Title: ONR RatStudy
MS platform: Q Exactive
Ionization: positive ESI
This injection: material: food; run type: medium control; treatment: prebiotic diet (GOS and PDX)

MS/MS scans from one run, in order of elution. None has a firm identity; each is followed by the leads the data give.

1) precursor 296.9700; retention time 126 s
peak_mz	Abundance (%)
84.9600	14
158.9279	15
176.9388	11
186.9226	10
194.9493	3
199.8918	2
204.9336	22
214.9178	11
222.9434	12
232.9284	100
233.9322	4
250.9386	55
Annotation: Likely inorganic or metal-containing ion. (p = 0.80)

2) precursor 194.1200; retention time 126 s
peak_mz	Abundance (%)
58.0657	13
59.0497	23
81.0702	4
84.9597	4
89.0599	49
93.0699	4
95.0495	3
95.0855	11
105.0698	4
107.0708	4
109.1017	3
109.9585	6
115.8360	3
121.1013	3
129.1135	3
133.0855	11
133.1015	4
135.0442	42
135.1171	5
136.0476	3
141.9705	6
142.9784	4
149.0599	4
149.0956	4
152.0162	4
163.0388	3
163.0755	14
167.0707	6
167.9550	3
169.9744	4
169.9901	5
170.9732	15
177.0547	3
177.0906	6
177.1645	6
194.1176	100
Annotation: Ion C11H16NO2+, likely [M+H]+ of C11H15NO2; structure open. (p = 0.83).
Peaks: 58.0657 C3H8N+ | 59.0497 C3H7O+ | 81.0702 C6H9+ | 93.0699 C7H9+ | 95.0495 C6H7O+ | 95.0855 C7H11+ | 105.0698 C8H9+ | 109.1017 C8H13+ | 121.1013 C9H13+ | 133.1015 C10H13+ | 135.0442 C8H7O2+ | 135.1171 C10H15+ | 149.0599 C9H9O2+ | 149.0956 C10H13O+ | 163.0755 C10H11O2+ | 177.0906 C11H13O2+ | 194.1176 C11H16NO2+ (precursor)
Candidates for C11H15NO2 [M+H]+, with the chance of each: 4-[2-(methylamino)propyl]benzoic acid, CNC(C)Cc1ccc(C(=O)O)cc1 0.11 | something else 0.89

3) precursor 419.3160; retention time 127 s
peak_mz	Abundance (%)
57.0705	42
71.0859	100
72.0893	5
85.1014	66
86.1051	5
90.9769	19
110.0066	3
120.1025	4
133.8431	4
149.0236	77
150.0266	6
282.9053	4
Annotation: Ion C26H43O4+, likely [M+H]+ of C26H42O4; structure open. Class: Benzene and substituted derivatives. (p = 0.98).
Peaks: 57.0705 C4H9+ | 71.0859 C5H11+ | 85.1014 C6H13+ | 149.0236 C8H5O3+
Candidates for C26H42O4 [M+H]+, with the chance of each: Diisononyl phthalate, CC(C)CCCCCCOC(=O)c1ccccc1C(=O)OCCCCCCC(C)C 0.30 | Bis(3,5,5-trimethylhexyl) phthalate, CC(CCOC(=O)c1ccccc1C(=O)OCCC(C)CC(C)(C)C)CC(C)(C)C 0.05 | bis(2,4-dimethylheptyl) benzene-1,2-dicarboxylate, CCCC(C)CC(C)COC(=O)c1ccccc1C(=O)OCC(C)CC(C)CCC 0.03 | something else 0.62

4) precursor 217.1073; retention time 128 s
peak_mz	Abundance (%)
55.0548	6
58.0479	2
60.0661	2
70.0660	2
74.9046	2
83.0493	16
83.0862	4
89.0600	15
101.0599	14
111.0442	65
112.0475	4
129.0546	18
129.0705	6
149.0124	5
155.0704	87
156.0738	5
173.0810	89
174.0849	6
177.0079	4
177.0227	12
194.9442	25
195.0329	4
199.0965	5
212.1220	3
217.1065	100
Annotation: [M+H]+ of C10H16O5; a weak lead is Lactone G (AA-DEG), O=C1CCCCC(=O)OCCOCCO1 or something close to it. (p = 0.61).
Peaks: 55.0548 C4H7+ | 83.0493 C5H7O+ | 83.0862 C6H11+ | 89.0600 C4H9O2+ | 101.0599 C5H9O2+ | 111.0442 C6H7O2+ | 129.0546 C6H9O3+ | 155.0704 C8H11O3+ | 173.0810 C8H13O4+ | 199.0965 C10H15O4+ | 217.1065 C10H17O5+ (precursor)
Candidates for C10H16O5 [M+H]+, with the chance of each: Lactone G (AA-DEG), O=C1CCCCC(=O)OCCOCCO1 0.49 | something else 0.51

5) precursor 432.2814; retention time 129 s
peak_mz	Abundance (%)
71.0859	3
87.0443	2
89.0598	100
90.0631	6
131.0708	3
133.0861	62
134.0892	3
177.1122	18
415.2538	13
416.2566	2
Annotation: [M+NH4]+ of C18H38O10, probably Nonaethylene glycol, OCCOCCOCCOCCOCCOCCOCCOCCOCCO. (p = 0.87).
Peaks: 89.0598 C4H9O2+ | 133.0861 C6H13O3+ | 177.1122 C8H17O4+ | 415.2538 C18H39O10+
Candidates for C18H38O10 [M+NH4]+, with the chance of each: Nonaethylene glycol, OCCOCCOCCOCCOCCOCCOCCOCCOCCO 0.87 | something else 0.13

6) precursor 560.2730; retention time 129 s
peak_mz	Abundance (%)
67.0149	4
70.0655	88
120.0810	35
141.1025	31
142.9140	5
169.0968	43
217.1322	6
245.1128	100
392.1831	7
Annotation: [M+H]+ of C27H37N5O8; probably CC(N)C(=O)N1CCCC1C(=O)NC(Cc1ccccc1)C(=O)N1CCCC1C(=O)NC(CCC(=O)O)C(=O)O or a near isomer. Class: Polypeptides. (p = 0.77).
Peaks: 70.0655 C4H8N+ | 120.0810 C8H10N+ | 141.1025 C7H13N2O+ | 169.0968 C8H13N2O2+ | 245.1128 C10H17N2O5+ | 392.1831 C19H26N3O6+
Candidates for C27H37N5O8 [M+H]+, with the chance of each: CC(N)C(=O)N1CCCC1C(=O)NC(Cc1ccccc1)C(=O)N1CCCC1C(=O)NC(CCC(=O)O)C(=O)O 0.77 | something else 0.23

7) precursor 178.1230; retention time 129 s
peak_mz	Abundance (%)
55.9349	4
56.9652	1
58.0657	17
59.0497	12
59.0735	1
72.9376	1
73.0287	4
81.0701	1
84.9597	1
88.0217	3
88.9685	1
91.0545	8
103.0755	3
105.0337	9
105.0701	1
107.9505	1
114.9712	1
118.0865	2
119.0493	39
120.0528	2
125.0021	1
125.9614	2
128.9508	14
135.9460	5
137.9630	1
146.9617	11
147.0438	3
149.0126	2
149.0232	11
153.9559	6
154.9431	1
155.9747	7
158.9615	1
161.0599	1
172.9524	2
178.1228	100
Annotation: [M]+ of C11H16NO; best candidate, uncertain: trimethyl(phenacyl)azanium, C[N+](C)(C)CC(=O)c1ccccc1. (p = 0.62).
Peaks: 58.0657 C3H8N+ | 59.0497 C3H7O+ | 91.0545 C7H7+ | 105.0337 C7H5O+ | 119.0493 C8H7O+ | 178.1228 C11H16NO+ (precursor)
Candidates for C11H16NO [M]+, with the chance of each: trimethyl(phenacyl)azanium, C[N+](C)(C)CC(=O)c1ccccc1 0.62 | something else 0.38

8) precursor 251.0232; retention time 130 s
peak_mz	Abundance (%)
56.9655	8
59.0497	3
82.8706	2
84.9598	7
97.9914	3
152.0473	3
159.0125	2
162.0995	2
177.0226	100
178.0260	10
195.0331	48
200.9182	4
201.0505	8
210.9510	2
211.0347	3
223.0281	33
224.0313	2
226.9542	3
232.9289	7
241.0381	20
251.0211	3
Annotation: Reads as calcium adduct ion (CaC10H11O5+). (p = 0.95)

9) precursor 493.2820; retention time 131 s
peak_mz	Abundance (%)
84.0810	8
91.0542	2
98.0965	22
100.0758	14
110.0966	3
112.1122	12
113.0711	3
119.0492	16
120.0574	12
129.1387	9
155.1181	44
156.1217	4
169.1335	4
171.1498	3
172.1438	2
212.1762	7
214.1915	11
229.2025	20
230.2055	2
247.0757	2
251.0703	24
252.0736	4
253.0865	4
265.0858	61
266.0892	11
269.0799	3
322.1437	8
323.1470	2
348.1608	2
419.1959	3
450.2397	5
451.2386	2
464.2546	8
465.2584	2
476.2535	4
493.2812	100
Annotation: [M+H]+ of C28H36N4O4; a weak lead is O=C1C2c3cc(ccc3OC2c2ccc(O)cc2)C2CC(O)=NCCCN1CCCCNCCCN2 or something close to it. (p = 0.52).
Peaks: 84.0810 C5H10N+ | 98.0965 C6H12N+ | 100.0758 C5H10NO+ | 110.0966 C7H12N+ | 112.1122 C7H14N+ | 113.0711 C5H9N2O+ | 119.0492 C8H7O+ | 120.0574 C8H8O+• | 129.1387 C7H17N2+ | 155.1181 C8H15N2O+ | 169.1335 C9H17N2O+ | 171.1498 C9H19N2O+ | 212.1762 C11H22N3O+ | 214.1915 C11H24N3O+ | 229.2025 C11H25N4O+ | 251.0703 C16H11O3+ | 253.0865 C16H13O3+ | 265.0858 C17H13O3+ | 322.1437 C20H20NO3+ | 419.1959 C25H27N2O4+ | 450.2397 C26H32N3O4+ | 464.2546 C27H34N3O4+ | 476.2535 C28H34N3O4+ | 493.2812 C28H37N4O4+ (precursor)
Candidates for C28H36N4O4 [M+H]+, with the chance of each: O=C1C2c3cc(ccc3OC2c2ccc(O)cc2)C2CC(O)=NCCCN1CCCCNCCCN2 0.35 | O=C1CC2NCCCNCCCCN(CCCN1)C(=O)C=Cc1ccc(O)c(c1)Oc1ccc2cc1 0.12 | O=C1CC2NCCCNCCCCN(CCCN1)C(=O)C1c3c(cccc32)OC1c1ccc(O)cc1 0.11 | O=C1CC2NCCCCNCCCN(CCCN1)C(=O)C1c3cc2ccc3OC1c1ccc(O)cc1 0.06 | something else 0.36

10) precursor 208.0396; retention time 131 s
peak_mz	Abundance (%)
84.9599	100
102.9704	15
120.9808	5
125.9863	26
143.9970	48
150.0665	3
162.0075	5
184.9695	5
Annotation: Reads as calcium adduct ion (CaC7H10N3O2+). (p = 0.80)

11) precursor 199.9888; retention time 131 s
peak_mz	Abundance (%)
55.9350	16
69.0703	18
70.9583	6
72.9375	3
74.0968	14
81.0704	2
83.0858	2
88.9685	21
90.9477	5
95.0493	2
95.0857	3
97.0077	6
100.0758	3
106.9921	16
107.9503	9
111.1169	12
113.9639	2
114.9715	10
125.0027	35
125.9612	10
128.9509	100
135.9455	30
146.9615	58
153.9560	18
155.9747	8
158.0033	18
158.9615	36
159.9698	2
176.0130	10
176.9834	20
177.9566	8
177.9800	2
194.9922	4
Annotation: Likely inorganic or metal-containing ion. (p = 0.80)

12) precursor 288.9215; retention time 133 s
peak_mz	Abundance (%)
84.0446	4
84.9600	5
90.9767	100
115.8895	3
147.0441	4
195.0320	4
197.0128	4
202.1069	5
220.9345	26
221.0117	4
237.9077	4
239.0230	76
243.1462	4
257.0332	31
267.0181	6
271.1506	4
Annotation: Likely inorganic or metal-containing ion. This scan alone may not settle the call. (p = 0.78)

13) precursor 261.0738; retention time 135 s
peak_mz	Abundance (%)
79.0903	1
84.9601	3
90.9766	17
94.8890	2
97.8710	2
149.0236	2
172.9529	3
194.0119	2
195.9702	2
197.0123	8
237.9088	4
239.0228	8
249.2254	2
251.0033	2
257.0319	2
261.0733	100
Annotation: Ion formula C12H14NaO5+; adduct and structure open. Another ion of the same compound would help confirm this.

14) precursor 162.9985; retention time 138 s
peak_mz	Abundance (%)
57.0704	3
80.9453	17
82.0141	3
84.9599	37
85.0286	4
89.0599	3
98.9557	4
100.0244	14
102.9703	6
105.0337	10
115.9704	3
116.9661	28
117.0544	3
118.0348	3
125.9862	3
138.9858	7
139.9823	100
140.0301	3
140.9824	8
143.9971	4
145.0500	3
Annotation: Likely inorganic or metal-containing ion. This scan alone may not settle the call. (p = 0.78)

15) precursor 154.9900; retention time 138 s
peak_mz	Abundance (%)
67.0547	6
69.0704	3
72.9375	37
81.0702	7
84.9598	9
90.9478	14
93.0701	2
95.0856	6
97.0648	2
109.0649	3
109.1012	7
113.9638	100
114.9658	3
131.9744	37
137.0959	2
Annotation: Likely inorganic or metal-containing ion. (p = 0.80)
